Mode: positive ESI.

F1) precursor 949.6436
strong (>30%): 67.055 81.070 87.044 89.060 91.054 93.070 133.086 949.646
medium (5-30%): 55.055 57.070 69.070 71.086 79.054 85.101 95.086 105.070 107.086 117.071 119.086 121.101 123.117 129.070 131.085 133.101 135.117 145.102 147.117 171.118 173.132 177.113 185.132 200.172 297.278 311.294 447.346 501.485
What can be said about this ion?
Ion C48H94NaO16+, likely [M+Na]+ of C48H94O16; structure open. Another ion of the same compound would help confirm this. (p = 0.82). Eluted at 8.8 min.

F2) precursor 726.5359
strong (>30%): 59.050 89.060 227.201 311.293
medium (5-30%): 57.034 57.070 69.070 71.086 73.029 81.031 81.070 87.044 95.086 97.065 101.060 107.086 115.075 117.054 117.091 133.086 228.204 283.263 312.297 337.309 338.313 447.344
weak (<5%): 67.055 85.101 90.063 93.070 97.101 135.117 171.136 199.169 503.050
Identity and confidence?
[M+NH4]+ of C37H72O12; a weak lead is CCCCCCCCCCCCCCCCCC(=O)OCCOCCOCCOCCOCCOCCOCCOCCOCCC(=O)O or something close to it. A better scan would help confirm this. (p = 0.52). Eluted at 8.9 min.
Structure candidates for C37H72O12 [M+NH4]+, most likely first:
  CCCCCCCCCCCCCCCCCC(=O)OCCOCCOCCOCCOCCOCCOCCOCCOCCC(=O)O 0.52
  CCCCCCCCCCCCCCCCCC(=O)OCCOCCOCCOCCOCCOCCOCCOCCOCC(=O)OC 0.07
  none of these 0.41

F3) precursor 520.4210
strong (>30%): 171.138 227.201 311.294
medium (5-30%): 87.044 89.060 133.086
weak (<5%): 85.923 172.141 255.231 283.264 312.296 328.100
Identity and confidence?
[M+NH4]+ of C28H54O7; a weak lead is CCCCCCCCCCCC(=O)OCCOCCOCCOCCOC(=O)CCCCCCC or something close to it. (p = 0.52). Eluted at 8.9 min.
Structure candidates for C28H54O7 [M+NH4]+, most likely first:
  CCCCCCCCCCCC(=O)OCCOCCOCCOCCOC(=O)CCCCCCC 0.35
  CCCCCCCCCCCC(=O)OCCOCCOCCOCCOC(=O)C(CC)CCCC 0.24
  none of these 0.41

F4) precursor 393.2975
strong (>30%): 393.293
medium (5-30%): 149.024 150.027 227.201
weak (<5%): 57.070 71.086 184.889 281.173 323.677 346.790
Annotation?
Ion formula C22H42NaO4+; adduct and structure open. Eluted at 8.8 min.

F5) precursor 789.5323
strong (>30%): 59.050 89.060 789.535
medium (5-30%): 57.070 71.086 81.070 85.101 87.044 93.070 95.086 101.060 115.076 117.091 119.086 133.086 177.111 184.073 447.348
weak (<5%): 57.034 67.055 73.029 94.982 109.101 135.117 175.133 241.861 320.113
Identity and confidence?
By mass alone: 89.060 C4H9O2+, 87.044 C4H7O2+, 59.050 C3H7O+. Often a marker: 89.060 (polyethylene glycol unit); isomers are possible. No formula scored well. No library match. Eluted at 8.9 min.

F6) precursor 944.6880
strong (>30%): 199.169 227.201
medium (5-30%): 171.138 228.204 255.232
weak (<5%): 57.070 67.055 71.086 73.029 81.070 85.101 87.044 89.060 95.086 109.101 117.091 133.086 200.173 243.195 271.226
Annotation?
Ion C48H98NO16+, likely [M+NH4]+ of C48H94O16; structure open. Likely class: Glycerolipids. (p = 0.88). Eluted at 8.8 min.
Structure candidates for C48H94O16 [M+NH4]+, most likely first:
  CCCCCCCCCCCCCC(=O)OCCOCCOCCOCCOCCOCCOCCOCCOCCOCCOCCOCCOCCOC(=O)CCCCCCC (in silico) 0.11
  CCCCCCCCCCCC(=O)OCCOCCOCCOCCOCCOCCOCCOCCOCCOCCOCCOCCOCCOC(=O)CCCCCCCCC (in silico) 0.10
  none of these 0.79

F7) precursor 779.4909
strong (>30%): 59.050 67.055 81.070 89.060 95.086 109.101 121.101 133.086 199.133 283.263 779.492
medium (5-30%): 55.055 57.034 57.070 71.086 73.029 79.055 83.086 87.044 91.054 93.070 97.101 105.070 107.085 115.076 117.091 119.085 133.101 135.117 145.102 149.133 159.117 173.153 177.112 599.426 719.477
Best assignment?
By mass alone: 89.060 C4H9O2+, 81.070 C6H9+, 59.050 C3H7O+. Often a marker: 89.060 (polyethylene glycol unit); isomers are possible. No formula scored well. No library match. Eluted at 8.8 min.

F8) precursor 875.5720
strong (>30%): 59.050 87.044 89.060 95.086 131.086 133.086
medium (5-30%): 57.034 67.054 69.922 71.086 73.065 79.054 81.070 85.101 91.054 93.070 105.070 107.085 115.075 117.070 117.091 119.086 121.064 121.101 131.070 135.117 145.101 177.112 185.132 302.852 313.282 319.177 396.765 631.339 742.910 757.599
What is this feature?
By mass alone: 89.060 C4H9O2+, 87.044 C4H7O2+, 59.050 C3H7O+. Often a marker: 89.060 (polyethylene glycol unit); isomers are possible. No formula scored well. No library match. Eluted at 8.9 min.

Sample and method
Species: Homo sapiens
MS platform: Q Exactive
Study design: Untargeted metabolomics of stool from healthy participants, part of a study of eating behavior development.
Clinical group: healthy
Material: stool
Extract: ethanol-water (9:1)
Method: C18 RP-UHPLC, Q Exactive, positive mode
Data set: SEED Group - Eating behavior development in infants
